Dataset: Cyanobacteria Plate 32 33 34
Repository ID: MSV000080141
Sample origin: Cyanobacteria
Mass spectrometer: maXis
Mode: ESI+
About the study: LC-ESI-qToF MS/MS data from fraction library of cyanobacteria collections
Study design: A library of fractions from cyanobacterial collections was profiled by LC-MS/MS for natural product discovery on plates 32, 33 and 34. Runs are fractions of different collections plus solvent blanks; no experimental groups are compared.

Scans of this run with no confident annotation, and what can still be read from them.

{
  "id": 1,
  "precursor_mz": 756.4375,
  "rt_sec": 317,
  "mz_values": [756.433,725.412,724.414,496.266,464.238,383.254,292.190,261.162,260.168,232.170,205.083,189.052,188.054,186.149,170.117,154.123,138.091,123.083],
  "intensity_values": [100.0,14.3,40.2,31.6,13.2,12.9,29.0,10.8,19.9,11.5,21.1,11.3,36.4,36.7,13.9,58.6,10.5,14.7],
  "annotation": ["precursor","","C39H58N5O6S+ (CH4O lost)","","","C20H35N2O5+","C17H26NO3+","","C13H26NO2S+","C15H22NO+","C7H13N2O5+","C9H7N3O2+•","C11H10NS+","C10H20NO2+","C9H16NO2+","C9H16NO+","C8H12NO+",""]
}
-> Likely formula C40H61N5O7S ([M+H]+, ion C40H62N5O7S+). Estimated probability 0.79.

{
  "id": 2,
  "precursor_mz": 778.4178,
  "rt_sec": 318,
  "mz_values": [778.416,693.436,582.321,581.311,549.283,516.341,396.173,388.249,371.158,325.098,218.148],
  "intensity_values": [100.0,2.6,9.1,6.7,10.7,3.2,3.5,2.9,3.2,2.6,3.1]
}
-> Likely formula C40H61N5O7S ([M+Na]+, ion C40H61N5NaO7S+). This ion alone may not settle the call. Estimated probability 0.75.

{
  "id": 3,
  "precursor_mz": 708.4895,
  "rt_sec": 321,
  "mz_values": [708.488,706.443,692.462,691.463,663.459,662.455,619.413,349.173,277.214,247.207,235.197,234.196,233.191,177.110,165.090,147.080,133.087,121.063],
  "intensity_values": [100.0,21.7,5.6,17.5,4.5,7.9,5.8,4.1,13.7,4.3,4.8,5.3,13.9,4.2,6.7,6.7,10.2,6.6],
  "annotation": ["precursor","","C35H66NO12+ (CH4 lost)","C36H67O12+ (NH3 lost)","","","","","C18H29O2+","C17H27O+","","","C16H25O+","","","C10H11O+","",""]
}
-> Composition C36H70NO12+; not identified further. Class: Phenol ethers. Estimated probability 0.91.

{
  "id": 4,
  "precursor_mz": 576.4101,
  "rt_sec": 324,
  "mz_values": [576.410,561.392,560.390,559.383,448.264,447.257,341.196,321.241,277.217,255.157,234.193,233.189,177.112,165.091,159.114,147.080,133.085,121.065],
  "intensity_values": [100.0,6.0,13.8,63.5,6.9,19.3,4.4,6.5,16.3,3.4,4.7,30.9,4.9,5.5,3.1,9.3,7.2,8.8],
  "annotation": ["precursor","","","C30H55O9+ (NH3 lost)","","C22H39O9+","","","C18H29O2+","","","C16H25O+","C8H17O4+","C10H13O2+","","C10H11O+","C6H13O3+","C8H9O+"]
}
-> Best ion formula, uncertain: C30H58NO9+. Estimated probability 0.57.
Candidates for C30H54O9 [M+NH4]+, with the chance of each: CCCCCCCCc1ccc(OCCOCCOCCOCCOCCOCCOCCOCCO)cc1 (0.20); none of these (0.80)

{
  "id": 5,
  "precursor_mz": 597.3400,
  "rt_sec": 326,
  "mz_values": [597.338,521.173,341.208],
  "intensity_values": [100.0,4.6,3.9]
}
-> Composition C30H54KO9+; not identified further. This ion alone may not settle the call.

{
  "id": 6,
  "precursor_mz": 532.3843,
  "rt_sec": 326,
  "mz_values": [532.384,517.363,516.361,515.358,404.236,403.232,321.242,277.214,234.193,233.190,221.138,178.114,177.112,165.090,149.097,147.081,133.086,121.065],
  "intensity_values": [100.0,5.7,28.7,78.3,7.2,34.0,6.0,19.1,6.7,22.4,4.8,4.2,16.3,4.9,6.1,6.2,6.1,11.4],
  "annotation": ["precursor","","","C28H51O8+ (NH3 lost)","","C20H35O8+ from *c1ccc(OCCOCCOCCOCCOCCOCCOCCO)cc1","","","","C16H25O+ from *CCOc1ccc(C(C)(C)CC(C)(C)C)cc1","","","","C10H13O2+","C10H13O+","C10H11O+","","C8H9O+"]
}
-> [M+NH4]+ of C28H50O8, probably CC(C)(C)CC(C)(C)c1ccc(OCCOCCOCCOCCOCCOCCOCCO)cc1. Class: Benzene and substituted derivatives. Estimated probability 0.74.
Candidates for C28H50O8 [M+NH4]+, with the chance of each: CC(C)(C)CC(C)(C)c1ccc(OCCOCCOCCOCCOCCOCCOCCO)cc1 (0.74); CCCCCC(C)(C)c1ccc(OCCOCCOCCOCCOCCOCCOCCO)cc1 (0.04); none of these (0.22)

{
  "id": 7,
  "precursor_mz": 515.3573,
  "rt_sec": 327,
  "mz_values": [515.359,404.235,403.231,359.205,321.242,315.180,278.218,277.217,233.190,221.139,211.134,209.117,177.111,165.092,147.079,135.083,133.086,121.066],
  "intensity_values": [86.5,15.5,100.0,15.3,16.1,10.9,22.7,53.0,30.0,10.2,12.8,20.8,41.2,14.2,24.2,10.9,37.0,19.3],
  "annotation": ["precursor","","C20H35O8+","C18H31O7+","C20H33O3+","C16H27O6+","","C18H29O2+","C16H25O+","","C12H19O3+","C12H17O3+","","C10H13O2+","","","","C8H9O+"]
}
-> Tentatively CC(C)(C)CC(C)(C)c1ccc(OCCOCCOCCOCCOCCOCCOCCO)cc1 (C28H50O8, [M+H]+). Class: Benzene and substituted derivatives. Estimated probability 0.63.
Candidates for C28H50O8 [M+H]+, with the chance of each: CC(C)(C)CC(C)(C)c1ccc(OCCOCCOCCOCCOCCOCCOCCO)cc1 (0.63); none of these (0.37)

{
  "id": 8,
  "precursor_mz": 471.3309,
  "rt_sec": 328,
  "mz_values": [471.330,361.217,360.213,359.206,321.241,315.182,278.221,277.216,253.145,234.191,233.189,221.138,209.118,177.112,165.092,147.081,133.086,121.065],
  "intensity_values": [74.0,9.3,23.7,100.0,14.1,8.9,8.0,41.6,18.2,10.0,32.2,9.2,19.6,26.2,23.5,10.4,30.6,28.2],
  "annotation": ["precursor","","","C18H31O7+","C20H33O3+","C16H27O6+","","C18H29O2+","","","C16H25O+","","C12H17O3+","","","C10H11O+","","C8H9O+"]
}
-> Tentatively CC(C)(C)CC(C)(C)c1ccc(OCCOCCOCCOCCOCCOCCO)cc1 (C26H46O7, [M+H]+). Class: Benzene and substituted derivatives. Estimated probability 0.60.
Candidates for C26H46O7 [M+H]+, with the chance of each: CC(C)(C)CC(C)(C)c1ccc(OCCOCCOCCOCCOCCOCCO)cc1 (0.60); none of these (0.40)

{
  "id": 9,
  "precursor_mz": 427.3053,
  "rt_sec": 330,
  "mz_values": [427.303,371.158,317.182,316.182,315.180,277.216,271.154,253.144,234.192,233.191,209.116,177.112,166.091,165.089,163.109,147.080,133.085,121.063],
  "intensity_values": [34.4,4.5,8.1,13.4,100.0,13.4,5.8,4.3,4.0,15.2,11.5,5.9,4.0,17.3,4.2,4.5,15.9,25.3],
  "annotation": ["precursor","","","","C16H27O6+ from *c1ccc(OCCOCCOCCOCCOCCO)cc1","C18H29O2+ from *CCOCCOc1ccc(C(C)(C)CC(C)(C)C)cc1","C14H23O5+","C14H21O4+","","C16H25O+ from *CCOc1ccc(C(C)(C)CC(C)(C)C)cc1","C12H17O3+","","","","","C10H11O+","",""]
}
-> [M+H]+ of C24H42O6, probably CC(C)(C)CC(C)(C)c1ccc(OCCOCCOCCOCCOCCO)cc1. Class: Benzene and substituted derivatives. Estimated probability 0.72.
Candidates for C24H42O6 [M+H]+, with the chance of each: CC(C)(C)CC(C)(C)c1ccc(OCCOCCOCCOCCOCCO)cc1 (0.72); none of these (0.28)

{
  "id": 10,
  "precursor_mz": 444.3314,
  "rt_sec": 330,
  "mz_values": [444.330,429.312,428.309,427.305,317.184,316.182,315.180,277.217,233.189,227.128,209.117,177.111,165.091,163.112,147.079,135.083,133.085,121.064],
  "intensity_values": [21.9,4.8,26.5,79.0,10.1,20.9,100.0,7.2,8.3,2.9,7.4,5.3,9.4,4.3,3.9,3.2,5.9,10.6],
  "annotation": ["precursor","","","C24H43O6+ (NH3 lost)","","","C16H27O6+ from *c1ccc(OCCOCCOCCOCCOCCO)cc1","","C16H25O+ from *CCOc1ccc(C(C)(C)CC(C)(C)C)cc1","","C12H17O3+","","C10H13O2+","C11H15O+","","","","C8H9O+"]
}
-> [M+NH4]+ of C24H42O6, probably CC(C)(C)CC(C)(C)c1ccc(OCCOCCOCCOCCOCCO)cc1. Class: Benzene and substituted derivatives. Estimated probability 0.74.
Candidates for C24H42O6 [M+NH4]+, with the chance of each: CC(C)(C)CC(C)(C)c1ccc(OCCOCCOCCOCCOCCO)cc1 (0.74); CCCCCC(C)(C)c1ccc(OCCOCCOCCOCCOCCO)cc1 (0.05); none of these (0.21)

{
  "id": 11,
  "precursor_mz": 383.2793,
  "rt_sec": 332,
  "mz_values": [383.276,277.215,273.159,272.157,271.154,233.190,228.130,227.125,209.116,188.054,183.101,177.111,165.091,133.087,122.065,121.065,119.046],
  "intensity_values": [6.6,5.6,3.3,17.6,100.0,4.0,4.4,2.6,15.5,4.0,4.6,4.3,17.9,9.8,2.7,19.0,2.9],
  "annotation": ["precursor","C18H29O2+","","","C14H23O5+","C16H25O+","","","C12H17O3+","","C10H15O3+","","C10H13O2+","","","C8H9O+",""]
}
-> Tentatively Triton X-45(n=4), CC(C)(C)CC(C)(C)c1ccc(OCCOCCOCCOCCO)cc1 (C22H38O5, [M+H]+). Class: Benzene and substituted derivatives. Estimated probability 0.70.
Candidates for C22H38O5 [M+H]+, with the chance of each: Triton X-45(n=4), CC(C)(C)CC(C)(C)c1ccc(OCCOCCOCCOCCO)cc1 (0.70); CCCCCC(C)(C)c1ccc(OCCOCCOCCOCCO)cc1 (0.04); none of these (0.26)

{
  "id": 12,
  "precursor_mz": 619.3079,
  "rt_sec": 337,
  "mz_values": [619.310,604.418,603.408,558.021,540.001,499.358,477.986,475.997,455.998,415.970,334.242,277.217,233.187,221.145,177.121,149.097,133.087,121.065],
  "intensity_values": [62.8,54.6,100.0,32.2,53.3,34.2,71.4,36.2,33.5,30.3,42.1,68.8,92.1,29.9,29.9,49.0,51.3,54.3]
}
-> Small ions: 149.097 C10H13O+, 133.087 C6H13O3+.

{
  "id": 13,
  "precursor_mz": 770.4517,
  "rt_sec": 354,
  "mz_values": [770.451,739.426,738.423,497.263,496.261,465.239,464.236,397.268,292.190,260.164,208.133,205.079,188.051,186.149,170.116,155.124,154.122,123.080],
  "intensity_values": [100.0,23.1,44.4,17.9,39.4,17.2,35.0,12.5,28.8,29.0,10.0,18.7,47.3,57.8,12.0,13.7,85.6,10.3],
  "annotation": ["precursor","","C40H60N5O6S+ (CH4O lost)","","","","","","C17H26NO3+","C16H22NO2+","C12H18NO2+","C11H13N2S+","","C10H20NO2+","","","C9H16NO+","C8H11O+"]
}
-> Best ion formula, uncertain: C41H64N5O7S+. Estimated probability 0.64.

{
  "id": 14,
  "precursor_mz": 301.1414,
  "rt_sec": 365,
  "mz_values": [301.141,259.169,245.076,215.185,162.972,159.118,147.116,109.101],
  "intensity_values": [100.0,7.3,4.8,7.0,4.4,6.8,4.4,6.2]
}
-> Composition C16H22NaO4+; not identified further.

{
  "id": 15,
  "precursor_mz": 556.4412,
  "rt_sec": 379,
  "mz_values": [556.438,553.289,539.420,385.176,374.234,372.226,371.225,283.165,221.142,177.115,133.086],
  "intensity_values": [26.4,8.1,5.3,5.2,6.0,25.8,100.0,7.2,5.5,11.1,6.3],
  "annotation": ["precursor","","","","","","C16H35O9+","","","C11H15NO+•","C6H13O3+"]
}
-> [M+NH4]+ of C28H58O9; a weak lead is Octaethylene glycol monododecyl ether, CCCCCCCCCCCCOCCOCCOCCOCCOCCOCCOCCOCCO or something close to it. Class: Organooxygen compounds. Estimated probability 0.67.
Candidates for C28H58O9 [M+NH4]+, with the chance of each: Octaethylene glycol monododecyl ether, CCCCCCCCCCCCOCCOCCOCCOCCOCCOCCOCCOCCO (0.67); none of these (0.33)
